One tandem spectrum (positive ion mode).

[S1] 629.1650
299.091 100 C17H15O5+
629.165 62 C34H29O12+ (precursor)
495.129 60 C26H23O10+
343.081 55 C18H15O7+
328.058 31 C17H12O7+•
147.044 21 C9H7O2+
475.103 21 C26H19O9+
167.070 19 C9H11O3+
284.067 18 C16H12O5+•
107.050 15 C7H7O+
463.101 13
266.058 11 C16H10O4+•
139.075 11 C8H11O2+
283.060 10 C16H11O5+
Result: Best ion formula, uncertain: C34H29O12+. (p = 0.57). Collision energy 27.5.

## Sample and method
Organism listed for the study: Indigofera bungeana
MS platform: Q Exactive
Study: Reference metabolome of Indigofera bungeana, several tissues, redundant spectra removed
